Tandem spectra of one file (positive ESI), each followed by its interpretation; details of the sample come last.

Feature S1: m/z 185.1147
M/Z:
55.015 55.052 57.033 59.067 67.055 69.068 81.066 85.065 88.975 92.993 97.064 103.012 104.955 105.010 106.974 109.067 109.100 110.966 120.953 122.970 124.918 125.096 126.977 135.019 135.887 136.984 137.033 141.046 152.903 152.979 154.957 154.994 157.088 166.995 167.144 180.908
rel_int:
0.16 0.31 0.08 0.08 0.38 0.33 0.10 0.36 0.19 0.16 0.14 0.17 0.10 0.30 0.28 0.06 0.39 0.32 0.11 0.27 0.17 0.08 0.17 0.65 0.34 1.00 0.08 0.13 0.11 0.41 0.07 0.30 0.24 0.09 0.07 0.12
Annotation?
No formula scored well. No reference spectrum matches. tR 11.8 min.

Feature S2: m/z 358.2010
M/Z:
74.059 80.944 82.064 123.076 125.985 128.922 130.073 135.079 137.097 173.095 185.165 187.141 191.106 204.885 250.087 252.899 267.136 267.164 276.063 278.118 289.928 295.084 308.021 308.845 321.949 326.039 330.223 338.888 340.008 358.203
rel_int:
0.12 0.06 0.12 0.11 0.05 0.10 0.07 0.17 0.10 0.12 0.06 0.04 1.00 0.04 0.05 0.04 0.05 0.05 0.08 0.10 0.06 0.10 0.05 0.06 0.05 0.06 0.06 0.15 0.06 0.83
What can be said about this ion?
Tentative composition C21H28NO4+. tR 11.8 min.
Peak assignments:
- 74.059 C3H8NO+
- 82.064 C5H8N+
- 137.097 C9H13O+
- 173.095 C12H13O+
- 191.106 C12H15O2+
- 267.136 C18H19O2+ (C3H9NO2 lost)
- 278.118 C18H16NO2+ (C3H12O2 lost)
- 358.203 C21H28NO4+ (precursor)

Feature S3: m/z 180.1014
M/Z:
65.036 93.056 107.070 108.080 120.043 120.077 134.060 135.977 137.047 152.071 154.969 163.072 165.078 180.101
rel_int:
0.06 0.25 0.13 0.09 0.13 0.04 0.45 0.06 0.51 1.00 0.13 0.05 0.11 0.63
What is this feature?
[M+H]+ of C10H13NO2; best candidate, uncertain: ethyl 4-(methylamino)benzoate, CCOC(=O)c1ccc(NC)cc1. tR 12.1 min.
Peak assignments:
- 108.080 C7H10N+ (C3H4O2 lost)
- 120.043 C7H6NO+ (C3H8O lost)
- 134.060 C8H8NO+ (C2H6O lost)
- 152.071 C8H10NO2+ (C2H4 lost)
- 180.101 C10H14NO2+ (precursor)
Possible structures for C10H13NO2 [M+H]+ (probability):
- ethyl 4-(methylamino)benzoate, CCOC(=O)c1ccc(NC)cc1: 0.51
- other: 0.49

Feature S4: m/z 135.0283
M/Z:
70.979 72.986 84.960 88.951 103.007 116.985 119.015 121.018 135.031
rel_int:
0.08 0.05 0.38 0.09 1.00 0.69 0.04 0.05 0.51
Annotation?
Likely inorganic or metal-containing ion. tR 11.8 min.

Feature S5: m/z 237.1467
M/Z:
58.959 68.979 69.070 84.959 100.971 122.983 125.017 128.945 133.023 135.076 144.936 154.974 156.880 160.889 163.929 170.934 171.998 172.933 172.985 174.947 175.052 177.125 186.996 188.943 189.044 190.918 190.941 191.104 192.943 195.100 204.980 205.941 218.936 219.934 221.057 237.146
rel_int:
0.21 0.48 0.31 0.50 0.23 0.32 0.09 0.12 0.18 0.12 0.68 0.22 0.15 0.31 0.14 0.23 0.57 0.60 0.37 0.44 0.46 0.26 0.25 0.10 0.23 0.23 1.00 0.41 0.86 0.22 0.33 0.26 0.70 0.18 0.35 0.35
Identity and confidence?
Mass differences fit C3H6 to 195.100, C2H6O to 191.104, C2H4O2 to 177.125. No formula scored well. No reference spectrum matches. tR 11.9 min.

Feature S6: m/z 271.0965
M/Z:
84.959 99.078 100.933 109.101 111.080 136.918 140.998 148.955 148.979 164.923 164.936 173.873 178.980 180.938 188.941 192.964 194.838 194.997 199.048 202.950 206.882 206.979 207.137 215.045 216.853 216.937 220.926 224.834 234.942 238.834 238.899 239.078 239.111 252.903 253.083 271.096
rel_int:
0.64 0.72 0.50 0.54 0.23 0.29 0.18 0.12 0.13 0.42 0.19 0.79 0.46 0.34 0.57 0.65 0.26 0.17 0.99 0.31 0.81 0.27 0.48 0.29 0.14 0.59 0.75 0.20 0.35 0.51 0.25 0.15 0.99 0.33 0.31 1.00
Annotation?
Mass differences fit H2O to 253.083. No formula scored well. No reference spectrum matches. tR 11.8 min.

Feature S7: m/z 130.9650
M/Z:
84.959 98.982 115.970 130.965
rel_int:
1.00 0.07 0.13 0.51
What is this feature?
Likely inorganic or metal-containing ion. This scan alone may not settle the call. tR 12.1 min.

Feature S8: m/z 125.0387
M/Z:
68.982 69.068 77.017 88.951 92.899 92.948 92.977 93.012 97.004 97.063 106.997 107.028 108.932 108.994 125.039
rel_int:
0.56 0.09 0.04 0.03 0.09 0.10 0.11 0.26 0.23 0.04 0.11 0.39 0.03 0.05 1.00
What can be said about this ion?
Probably not a sample metabolite as such: aluminium adduct ion, AlC2H10O4+. tR 12.1 min.

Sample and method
Mass spectrometer: 6545 Q-TOF LC/MS
Run type: blank
Title: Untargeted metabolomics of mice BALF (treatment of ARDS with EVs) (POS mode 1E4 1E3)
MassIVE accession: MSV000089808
